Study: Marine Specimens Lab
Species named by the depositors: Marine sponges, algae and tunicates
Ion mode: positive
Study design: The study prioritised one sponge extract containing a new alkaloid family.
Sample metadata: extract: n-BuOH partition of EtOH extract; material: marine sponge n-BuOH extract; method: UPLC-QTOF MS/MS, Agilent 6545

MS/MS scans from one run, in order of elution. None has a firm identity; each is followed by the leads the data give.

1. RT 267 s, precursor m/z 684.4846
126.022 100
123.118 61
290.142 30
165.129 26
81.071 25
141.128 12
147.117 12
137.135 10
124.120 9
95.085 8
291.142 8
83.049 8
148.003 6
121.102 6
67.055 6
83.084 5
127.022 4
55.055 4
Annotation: Candidate ion formulas, none certain: C38H70NO7S+ 0.18. Low-mass fragments fit 147.117 C11H15+, 123.118 C9H15+, 121.102 C9H13+, 83.084 C6H11+, 81.071 C6H9+, 67.055 C5H7+.

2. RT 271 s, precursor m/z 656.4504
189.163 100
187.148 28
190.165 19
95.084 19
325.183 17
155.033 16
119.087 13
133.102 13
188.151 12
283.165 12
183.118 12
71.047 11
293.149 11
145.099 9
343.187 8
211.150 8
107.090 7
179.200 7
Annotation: Best ion formula, uncertain: C39H62NO7+.
Peaks: 95.084 C7H11+; 119.087 C9H11+; 133.102 C10H13+; 155.033 C7H7O4+; 183.118 C14H15+; 187.148 C14H19+; 189.163 C14H21+; 211.150 C16H19+; 343.187 C21H27O4+

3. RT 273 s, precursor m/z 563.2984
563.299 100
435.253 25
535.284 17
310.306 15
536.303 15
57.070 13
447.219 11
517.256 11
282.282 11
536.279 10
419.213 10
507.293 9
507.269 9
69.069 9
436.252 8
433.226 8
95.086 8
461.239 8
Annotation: Precursor loses C2H6O to 517.256. Low-mass fragments fit 95.086 C7H11+, 69.069 C5H9+, 57.070 C4H9+.

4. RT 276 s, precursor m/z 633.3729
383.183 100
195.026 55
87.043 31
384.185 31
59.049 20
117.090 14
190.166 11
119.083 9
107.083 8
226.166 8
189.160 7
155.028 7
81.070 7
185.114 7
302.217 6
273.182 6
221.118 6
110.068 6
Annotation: Low-mass fragments fit 87.043 C4H7O2+, 81.070 C6H9+, 59.049 C3H7O+.

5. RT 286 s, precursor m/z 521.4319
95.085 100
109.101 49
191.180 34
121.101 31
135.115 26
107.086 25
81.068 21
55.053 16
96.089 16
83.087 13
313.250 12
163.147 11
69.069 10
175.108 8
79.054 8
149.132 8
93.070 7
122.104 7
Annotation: Low-mass fragments fit 109.101 C8H13+, 107.086 C8H11+, 95.085 C7H11+, 93.070 C7H9+, 69.069 C5H9+.

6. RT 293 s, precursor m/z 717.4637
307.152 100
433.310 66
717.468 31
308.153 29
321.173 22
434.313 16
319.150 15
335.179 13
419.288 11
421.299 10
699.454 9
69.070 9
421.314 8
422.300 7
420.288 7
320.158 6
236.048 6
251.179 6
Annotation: Candidate ion formulas, none certain: C40H65N2O9+ 0.17. Low-mass fragments fit 69.070 C5H9+.

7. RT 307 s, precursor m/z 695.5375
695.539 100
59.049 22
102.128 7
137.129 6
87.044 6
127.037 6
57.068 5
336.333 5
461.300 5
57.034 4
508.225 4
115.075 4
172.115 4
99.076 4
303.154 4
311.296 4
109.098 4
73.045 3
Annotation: Low-mass fragments fit 102.128 C6H16N+, 87.044 C4H7O2+, 59.049 C3H7O+, 57.034 C3H5O+.

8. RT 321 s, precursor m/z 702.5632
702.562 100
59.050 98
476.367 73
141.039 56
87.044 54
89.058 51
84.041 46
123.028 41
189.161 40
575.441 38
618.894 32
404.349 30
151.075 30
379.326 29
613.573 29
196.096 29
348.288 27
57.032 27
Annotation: Low-mass fragments fit 89.058 C4H9O2+, 87.044 C4H7O2+, 59.050 C3H7O+.

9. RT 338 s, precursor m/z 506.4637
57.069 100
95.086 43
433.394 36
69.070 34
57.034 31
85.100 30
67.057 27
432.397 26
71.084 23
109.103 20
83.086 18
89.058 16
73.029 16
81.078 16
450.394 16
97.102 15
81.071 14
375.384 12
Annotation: Low-mass fragments fit 97.102 C7H13+, 95.086 C7H11+, 89.058 C4H9O2+, 85.100 C6H13+, 83.086 C6H11+, 81.071 C6H9+, 73.029 C3H5O2+, 69.070 C5H9+, 57.069 C4H9+, 57.034 C3H5O+.

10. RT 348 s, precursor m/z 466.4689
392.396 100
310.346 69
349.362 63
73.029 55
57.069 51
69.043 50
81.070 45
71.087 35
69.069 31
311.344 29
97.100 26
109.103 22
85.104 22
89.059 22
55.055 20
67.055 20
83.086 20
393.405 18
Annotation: Low-mass fragments fit 97.100 C7H13+, 89.059 C4H9O2+, 83.086 C6H11+, 73.029 C3H5O2+, 71.087 C5H11+, 69.069 C5H9+, 69.043 C3H5N2+, 67.055 C5H7+, 57.069 C4H9+, 55.055 C4H7+.
